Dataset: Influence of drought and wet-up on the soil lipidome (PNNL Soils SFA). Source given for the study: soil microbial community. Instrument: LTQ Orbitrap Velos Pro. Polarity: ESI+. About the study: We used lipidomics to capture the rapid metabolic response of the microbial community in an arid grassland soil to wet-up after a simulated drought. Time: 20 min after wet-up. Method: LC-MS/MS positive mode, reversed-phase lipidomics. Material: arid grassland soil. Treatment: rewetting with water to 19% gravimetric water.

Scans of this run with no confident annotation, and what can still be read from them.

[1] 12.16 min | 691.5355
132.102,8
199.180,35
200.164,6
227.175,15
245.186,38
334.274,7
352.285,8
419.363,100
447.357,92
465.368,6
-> Best ion formula, uncertain: C39H71N4O6+.

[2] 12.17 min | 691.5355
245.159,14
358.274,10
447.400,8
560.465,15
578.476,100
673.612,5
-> Candidate ion formulas, none certain: C39H71N4O6+ (score 0.20, explains 80%).

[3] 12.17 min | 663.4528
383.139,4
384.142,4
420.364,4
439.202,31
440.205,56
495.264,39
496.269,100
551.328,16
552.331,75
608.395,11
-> The ion is C42H64O4P+.

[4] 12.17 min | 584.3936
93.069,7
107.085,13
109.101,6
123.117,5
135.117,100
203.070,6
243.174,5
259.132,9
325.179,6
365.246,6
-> Small ions: 135.117 C10H15+, 123.117 C9H15+, 109.101 C8H13+, 107.085 C8H11+, 93.069 C7H9+. Candidate ion formulas, none certain: C35H54NO6+ (score 0.78, explains 88%).

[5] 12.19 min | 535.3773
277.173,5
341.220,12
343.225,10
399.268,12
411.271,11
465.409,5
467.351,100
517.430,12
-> Best ion formula, uncertain: C35H51O4+. This scan alone may not settle the call.

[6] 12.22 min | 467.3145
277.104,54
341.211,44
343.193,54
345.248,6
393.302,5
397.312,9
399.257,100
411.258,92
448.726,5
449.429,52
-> Best ion formula, uncertain: C30H43O4+. This scan alone may not settle the call. Much of the strong signal is not assigned to this ion.

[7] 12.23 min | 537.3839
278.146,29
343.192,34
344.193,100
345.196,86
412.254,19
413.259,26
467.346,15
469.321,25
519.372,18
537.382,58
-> Precursor loses H2O to 519.372, C5H8 to 469.321. Best ion formula, uncertain: C35H51O4+. The selected precursor is its M+2 isotope peak.

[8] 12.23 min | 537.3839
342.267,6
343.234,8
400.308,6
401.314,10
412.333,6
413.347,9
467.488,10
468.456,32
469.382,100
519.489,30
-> Best ion formula, uncertain: C35H51O4+. The selected precursor is its M+2 isotope peak.

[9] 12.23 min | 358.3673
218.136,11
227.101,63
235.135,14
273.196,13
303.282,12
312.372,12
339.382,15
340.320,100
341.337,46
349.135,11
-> Best ion formula, uncertain: C22H48NO2+.

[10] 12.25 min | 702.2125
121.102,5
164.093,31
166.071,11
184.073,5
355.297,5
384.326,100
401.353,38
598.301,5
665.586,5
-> Small ions: 164.093 C7H10N5+, 121.102 C9H13+.

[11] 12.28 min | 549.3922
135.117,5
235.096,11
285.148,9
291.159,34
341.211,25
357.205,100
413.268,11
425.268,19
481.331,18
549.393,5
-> Precursor loses C5H8 to 481.331. Best ion formula, uncertain: C36H53O4+.

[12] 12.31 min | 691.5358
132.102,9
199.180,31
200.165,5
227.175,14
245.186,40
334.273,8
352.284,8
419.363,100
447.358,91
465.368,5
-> Best ion formula, uncertain: C39H71N4O6+.

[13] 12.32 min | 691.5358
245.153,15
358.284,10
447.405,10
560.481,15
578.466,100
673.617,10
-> Likely inorganic or metal-containing ion. This scan alone may not settle the call.

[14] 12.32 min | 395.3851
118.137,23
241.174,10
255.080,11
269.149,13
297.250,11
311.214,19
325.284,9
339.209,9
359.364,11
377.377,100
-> Precursor loses 2 H2O to 359.364.

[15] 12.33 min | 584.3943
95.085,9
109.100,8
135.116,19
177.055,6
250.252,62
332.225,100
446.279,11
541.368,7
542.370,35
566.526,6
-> Small ions: 135.116 C10H15+, 109.100 C8H13+, 95.085 C7H11+.

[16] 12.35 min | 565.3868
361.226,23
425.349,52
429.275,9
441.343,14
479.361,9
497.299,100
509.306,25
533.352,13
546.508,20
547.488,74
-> Best ion formula, uncertain: C36H53O5+. This scan alone may not settle the call. Much of the strong signal is not assigned to this ion.

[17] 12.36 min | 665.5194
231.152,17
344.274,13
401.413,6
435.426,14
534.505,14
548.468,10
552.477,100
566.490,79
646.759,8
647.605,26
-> Best ion formula, uncertain: C37H69N4O6+. This scan alone may not settle the call.

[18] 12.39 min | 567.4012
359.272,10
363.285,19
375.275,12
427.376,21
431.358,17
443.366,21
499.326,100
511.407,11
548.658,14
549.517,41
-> Best ion formula, uncertain: C36H55O5+. This scan alone may not settle the call. Much of the strong signal is not assigned to this ion.

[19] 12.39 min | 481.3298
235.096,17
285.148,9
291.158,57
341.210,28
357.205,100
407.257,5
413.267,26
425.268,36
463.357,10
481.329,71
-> Precursor loses C4H8 to 425.268, C5H8 to 413.267. Best ion formula, uncertain: C31H45O4+.

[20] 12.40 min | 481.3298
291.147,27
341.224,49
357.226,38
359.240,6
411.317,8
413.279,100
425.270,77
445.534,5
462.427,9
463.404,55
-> Best ion formula, uncertain: C31H45O4+. This scan alone may not settle the call. Much of the strong signal is not assigned to this ion.

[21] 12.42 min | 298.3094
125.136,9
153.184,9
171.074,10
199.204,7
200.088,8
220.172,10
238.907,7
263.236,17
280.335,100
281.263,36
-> Best ion formula, uncertain: C19H40NO+.

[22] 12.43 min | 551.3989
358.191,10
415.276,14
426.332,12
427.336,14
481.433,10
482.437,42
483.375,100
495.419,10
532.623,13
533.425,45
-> Best ion formula, uncertain: C36H53O4+. The selected precursor is its M+2 isotope peak.

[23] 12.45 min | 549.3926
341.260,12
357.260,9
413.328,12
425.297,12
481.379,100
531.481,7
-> Best ion formula, uncertain: C36H53O4+. This scan alone may not settle the call.

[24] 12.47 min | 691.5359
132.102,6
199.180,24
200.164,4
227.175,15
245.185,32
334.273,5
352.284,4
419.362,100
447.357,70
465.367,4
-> Best ion formula, uncertain: C39H71N4O6+.

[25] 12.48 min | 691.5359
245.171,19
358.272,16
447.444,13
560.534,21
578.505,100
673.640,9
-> Likely inorganic or metal-containing ion.

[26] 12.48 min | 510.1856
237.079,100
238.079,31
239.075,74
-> Candidate ion formulas, none certain: C26H28N3O8+ (score 0.20, explains 78%).

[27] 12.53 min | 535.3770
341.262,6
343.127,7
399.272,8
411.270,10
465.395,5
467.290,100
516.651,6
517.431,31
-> Best ion formula, uncertain: C35H51O4+. This scan alone may not settle the call. Much of the strong signal is not assigned to this ion.

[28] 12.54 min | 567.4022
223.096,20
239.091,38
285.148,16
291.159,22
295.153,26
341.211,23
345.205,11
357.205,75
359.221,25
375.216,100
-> C36H55O5+; most likely C36H54O5 as [M+H]+. No structure assigned.
Possible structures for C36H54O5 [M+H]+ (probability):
CCC(C)C(=O)C12C(=O)C3(CC=C(C)CCC=C(C)C)CC(CC(C(C)(C)O)C(CC=C(C)C)(C3=O)C1=O)C2(C)C, p=6%
CCC(C)C(=O)C1C(=O)C2(CC=C(C)C)OC(=O)C(CC=C(C)CCC=C(C)C)(CC(CC=C(C)C)C1(C)C)C2=O, p=4%
something else, p=90%

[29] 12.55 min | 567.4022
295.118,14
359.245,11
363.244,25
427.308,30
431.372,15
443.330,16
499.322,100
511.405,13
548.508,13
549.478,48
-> Best ion formula, uncertain: C36H55O5+. This scan alone may not settle the call. Much of the strong signal is not assigned to this ion.

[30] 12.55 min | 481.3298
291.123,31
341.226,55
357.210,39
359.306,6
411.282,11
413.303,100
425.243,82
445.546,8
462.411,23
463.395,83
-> Best ion formula, uncertain: C31H45O4+. This scan alone may not settle the call. Much of the strong signal is not assigned to this ion.

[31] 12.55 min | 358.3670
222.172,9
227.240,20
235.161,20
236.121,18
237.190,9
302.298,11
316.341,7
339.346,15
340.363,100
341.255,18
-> Best ion formula, uncertain: C22H48NO2+.

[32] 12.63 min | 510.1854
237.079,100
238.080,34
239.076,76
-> Candidate ion formulas, none certain: C26H28N3O8+ (score 0.28, explains 93%).

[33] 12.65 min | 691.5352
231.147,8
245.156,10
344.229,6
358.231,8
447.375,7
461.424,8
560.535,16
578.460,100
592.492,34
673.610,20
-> Likely inorganic or metal-containing ion. This scan alone may not settle the call.

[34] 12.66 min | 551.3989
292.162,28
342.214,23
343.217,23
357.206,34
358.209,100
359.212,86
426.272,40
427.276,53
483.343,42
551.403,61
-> Best ion formula, uncertain: C36H53O4+. The selected precursor is its M+2 isotope peak.
